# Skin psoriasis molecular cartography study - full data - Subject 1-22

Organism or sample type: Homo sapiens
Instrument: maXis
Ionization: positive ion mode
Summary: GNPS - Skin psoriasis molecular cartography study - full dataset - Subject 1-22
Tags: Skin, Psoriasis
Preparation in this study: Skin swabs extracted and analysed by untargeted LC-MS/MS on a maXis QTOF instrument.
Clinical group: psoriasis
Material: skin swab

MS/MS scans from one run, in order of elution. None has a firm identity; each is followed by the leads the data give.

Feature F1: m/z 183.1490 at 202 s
    85.065 = 7.4 "C5H9O+ (loss of C5H10N2)"
    117.976 = 2.4
    131.976 = 4.4
    156.138 = 63.4 "C9H18NO+ (loss of HCN)"
    157.147 = 10.7
    158.970 = 6.2
    159.968 = 7.5
    165.087 = 13.6
    183.148 = 100.0 "C10H19N2O+ precursor"
Interpretation: Ion formula C10H19N2O+; adduct and structure open. A better scan would help confirm this.

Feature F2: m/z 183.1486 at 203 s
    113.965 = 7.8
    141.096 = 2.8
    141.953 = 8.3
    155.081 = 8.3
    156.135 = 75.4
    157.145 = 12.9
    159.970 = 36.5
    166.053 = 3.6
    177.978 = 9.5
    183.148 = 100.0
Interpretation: Ion formula C10H19N2O+; adduct and structure open. A better scan would help confirm this. Some main peaks are unassigned, so the spectrum may be mixed.

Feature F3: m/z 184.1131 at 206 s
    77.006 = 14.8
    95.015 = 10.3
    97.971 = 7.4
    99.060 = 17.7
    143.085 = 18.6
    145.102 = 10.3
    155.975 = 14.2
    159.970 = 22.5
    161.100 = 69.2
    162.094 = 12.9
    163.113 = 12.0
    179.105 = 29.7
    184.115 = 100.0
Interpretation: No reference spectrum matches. No confident formula. Fragments with one fitting formula: 143.085 C11H11+.

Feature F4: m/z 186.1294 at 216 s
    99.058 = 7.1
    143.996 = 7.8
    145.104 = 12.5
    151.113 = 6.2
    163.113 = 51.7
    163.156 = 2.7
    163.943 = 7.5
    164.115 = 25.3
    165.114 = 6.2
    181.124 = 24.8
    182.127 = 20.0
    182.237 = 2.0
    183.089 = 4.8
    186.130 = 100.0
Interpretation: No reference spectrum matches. No confident formula.

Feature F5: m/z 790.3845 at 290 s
    105.069 = 4.8 "C8H9+"
    121.065 = 17.2 "C8H9O+"
    228.023 = 6.4
    267.120 = 3.1
    268.137 = 4.0
    292.895 = 5.8
    387.181 = 100.0 "C22H27O6+"
    388.183 = 17.7
    404.202 = 26.2 "C29H26NO+"
    405.199 = 10.2
    409.158 = 16.9 "C31H21O+"
    451.965 = 4.8
    477.057 = 3.9
    518.874 = 3.4
    592.976 = 4.9
    728.107 = 4.7
Interpretation: Best ion formula, uncertain: C44H56NO12+. Another ion of the same compound would help confirm this.

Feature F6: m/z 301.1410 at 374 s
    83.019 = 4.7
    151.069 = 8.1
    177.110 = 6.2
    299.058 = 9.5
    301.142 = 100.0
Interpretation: Best ion formula, uncertain: C16H22NaO4+.

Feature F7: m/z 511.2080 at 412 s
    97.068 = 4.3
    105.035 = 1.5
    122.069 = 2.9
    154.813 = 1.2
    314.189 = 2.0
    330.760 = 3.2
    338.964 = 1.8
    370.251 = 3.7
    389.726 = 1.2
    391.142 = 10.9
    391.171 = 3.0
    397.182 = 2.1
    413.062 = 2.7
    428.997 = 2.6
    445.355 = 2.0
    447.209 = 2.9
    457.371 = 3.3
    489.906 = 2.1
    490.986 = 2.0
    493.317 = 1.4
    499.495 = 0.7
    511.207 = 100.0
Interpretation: Ion formula C30H32NaO6+; adduct and structure open. Another ion of the same compound would help confirm this.

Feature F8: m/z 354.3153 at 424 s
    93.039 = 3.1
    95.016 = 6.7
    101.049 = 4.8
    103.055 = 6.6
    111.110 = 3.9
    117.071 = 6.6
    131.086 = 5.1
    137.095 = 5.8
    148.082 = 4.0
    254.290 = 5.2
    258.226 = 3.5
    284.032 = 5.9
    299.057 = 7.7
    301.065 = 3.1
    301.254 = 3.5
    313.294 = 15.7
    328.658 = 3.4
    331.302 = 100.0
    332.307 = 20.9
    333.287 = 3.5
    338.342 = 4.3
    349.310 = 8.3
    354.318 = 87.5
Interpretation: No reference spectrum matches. No confident formula. Fragments with one fitting formula: 131.086 C10H11+, 117.071 C9H9+, 103.055 C8H7+.

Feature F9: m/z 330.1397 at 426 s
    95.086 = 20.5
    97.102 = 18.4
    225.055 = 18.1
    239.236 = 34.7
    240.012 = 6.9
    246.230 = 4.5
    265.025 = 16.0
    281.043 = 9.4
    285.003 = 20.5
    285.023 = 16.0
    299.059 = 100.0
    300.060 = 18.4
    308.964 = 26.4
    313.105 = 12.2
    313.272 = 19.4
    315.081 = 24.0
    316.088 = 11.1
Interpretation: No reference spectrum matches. No confident formula. Fragments with one fitting formula: 97.102 C7H13+, 95.086 C7H11+.

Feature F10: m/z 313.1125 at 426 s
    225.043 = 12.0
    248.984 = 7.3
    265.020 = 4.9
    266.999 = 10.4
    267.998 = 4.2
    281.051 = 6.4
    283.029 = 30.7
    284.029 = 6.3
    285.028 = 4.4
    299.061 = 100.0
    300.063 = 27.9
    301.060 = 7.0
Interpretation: Reads as siloxane background ion.

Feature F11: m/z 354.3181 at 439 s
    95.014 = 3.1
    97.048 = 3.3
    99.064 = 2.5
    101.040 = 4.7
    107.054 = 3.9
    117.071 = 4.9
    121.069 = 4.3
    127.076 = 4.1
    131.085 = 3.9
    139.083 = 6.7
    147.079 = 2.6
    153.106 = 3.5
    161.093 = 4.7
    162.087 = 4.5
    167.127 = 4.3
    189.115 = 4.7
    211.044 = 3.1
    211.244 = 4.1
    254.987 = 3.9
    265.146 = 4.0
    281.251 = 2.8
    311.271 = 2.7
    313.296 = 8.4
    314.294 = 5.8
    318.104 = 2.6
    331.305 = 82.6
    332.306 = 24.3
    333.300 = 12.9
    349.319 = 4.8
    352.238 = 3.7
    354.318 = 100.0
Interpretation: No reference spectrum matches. No confident formula. Fragments with one fitting formula: 127.076 C7H11O2+, 101.040 C8H5+.

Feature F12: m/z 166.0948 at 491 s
    107.060 = 5.9 "C6H7N2+ (loss of H6NNaO)"
    124.085 = 24.6 "C4H11N3Na+ (loss of C2H2O)"
    125.073 = 2.6
    125.081 = 3.3
    148.085 = 2.1 "C6H11N3Na+ (loss of H2O)"
    166.096 = 100.0 "C6H13N3NaO+ precursor"
Interpretation: Best ion formula, uncertain: C6H13N3NaO+. A better scan would help confirm this.
